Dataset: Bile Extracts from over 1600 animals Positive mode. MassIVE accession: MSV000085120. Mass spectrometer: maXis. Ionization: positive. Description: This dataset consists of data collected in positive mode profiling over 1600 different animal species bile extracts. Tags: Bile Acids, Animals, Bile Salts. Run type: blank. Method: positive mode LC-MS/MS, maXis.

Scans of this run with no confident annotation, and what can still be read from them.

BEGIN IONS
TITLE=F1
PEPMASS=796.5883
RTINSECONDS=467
146.9814 11
184.0730 100 C5H15NO4P+
185.0782 8
226.9481 4
260.9535 3
413.2506 5
437.1750 4
538.5242 14
539.5067 3
591.5331 4
611.4738 4
END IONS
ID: Ion C45H83NO8P+, likely [M+H]+ of C45H82NO8P; structure open. Likely class: Glycerophospholipids.

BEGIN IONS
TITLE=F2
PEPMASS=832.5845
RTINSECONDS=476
146.9809 18
184.0722 100 C5H15NO4P+
185.0781 10
200.9546 5
226.9504 4
282.9758 5
283.0179 20
348.2921 8 C22H38NO2+
574.5256 23
575.4998 5
575.5284 5
576.5137 5
592.5311 3
593.5065 3
649.5140 8
650.5159 3
652.5934 13
654.6285 4
773.4725 6
776.6062 12
777.6100 6
832.5905 7 C48H83NO8P+ precursor
END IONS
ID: Likely the lipid PC 40:7 (C48H82NO8P, [M+H]+).

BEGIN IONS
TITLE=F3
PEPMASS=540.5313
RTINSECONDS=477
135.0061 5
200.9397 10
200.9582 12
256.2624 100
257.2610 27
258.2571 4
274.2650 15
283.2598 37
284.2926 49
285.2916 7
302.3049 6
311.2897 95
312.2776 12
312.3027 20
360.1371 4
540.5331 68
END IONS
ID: Best ion formula, uncertain: C34H70NO3+. This scan alone may not settle the call.

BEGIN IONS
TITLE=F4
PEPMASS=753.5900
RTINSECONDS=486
146.9853 15 C4H4O4P+
184.0304 6
184.0717 100 C5H15NO4P+
185.0742 5
216.9031 4
216.9375 5
270.9481 5
301.1329 9
365.1040 5
404.8869 5
413.2605 21
414.2778 13
476.3131 4 C24H47NO6P+
530.5451 5
570.4323 6 C32H61NO5P+
570.5023 24
571.5112 11
572.5356 5
694.3723 5
694.5125 23 C40H73NO6P+ loss of C3H9N
695.4026 5
695.4952 8
END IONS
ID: Ion C43H82N2O6P+, likely [M+H]+ of C43H81N2O6P; structure open.

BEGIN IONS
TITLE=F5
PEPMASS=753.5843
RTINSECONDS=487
146.9832 28 C4H4O4P+
158.9697 5
184.0740 100
189.0115 5
200.9537 6
237.2071 5
301.1421 6
367.1357 5
381.2457 4
413.1890 4
413.2685 35
414.2757 8
415.2740 5
570.5253 50
571.4625 5
571.5333 13
572.5011 5 C35H67NNaO3+
574.5228 4
694.4240 10
694.5151 20 C38H74NNaO6P+ loss of C3H9N
695.4928 17
753.5800 11 C41H83N2NaO6P+ precursor
END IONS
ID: Best ion formula, uncertain: C41H83N2NaO6P+. Likely class: Sphingolipids.

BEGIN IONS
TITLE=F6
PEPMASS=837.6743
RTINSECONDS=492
146.9815 25 C2H5NaO4P+
184.0733 100
185.0656 6
212.1051 11
226.9503 12
282.9911 8
283.0203 18
348.2785 9
349.2853 8
574.5126 13
575.5056 9
652.6099 22
653.6036 16
654.5969 13
776.5927 22
776.6413 6
778.5998 8 C44H86NNaO6P+ loss of C3H9N
779.5338 6
779.6208 7 C45H89NaO6P+ loss of C2H6N2
835.5471 8
835.6321 13
835.6872 8
END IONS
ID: Best ion formula, uncertain: C47H95N2NaO6P+. This scan alone may not settle the call.

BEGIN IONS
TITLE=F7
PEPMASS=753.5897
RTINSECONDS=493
146.9799 48
184.0117 12 C5H8NNaO3P+
184.0717 100
206.0479 5
216.9103 7
301.1488 13
413.2635 74
414.2716 14 C20H42NNaO4P+
530.5323 6 C36H68NO+
549.4914 9
570.4009 8
570.5227 90
571.4473 6
571.5198 48
572.5244 17
694.4020 7
694.5128 56 C38H74NNaO6P+ loss of C3H9N
695.4308 8
695.5306 31 C39H77NaO6P+ loss of C2H6N2
696.4918 5
696.5355 8
753.5900 27 C41H83N2NaO6P+ precursor
END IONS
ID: Best ion formula, uncertain: C41H83N2NaO6P+.

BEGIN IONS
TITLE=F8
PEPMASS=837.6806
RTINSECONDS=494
146.9811 33
184.0733 100 C5H15NO4P+
185.0745 7
212.1054 20
226.9540 11
282.9755 7
283.0214 25
574.5130 14
575.5146 11
576.5040 7
652.6016 28 C44H78NO2+
653.6000 12
654.4469 8
654.6057 14
655.5683 9
776.5641 26
777.6124 14 C47H86O6P+ loss of C2H8N2
778.6129 22 C46H85NO6P+ loss of C3H9N
779.5655 11
834.5225 8
834.6001 11
835.5896 12
END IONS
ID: Tentatively the lipid SM 44:4;O2 (C49H93N2O6P, [M+H]+).
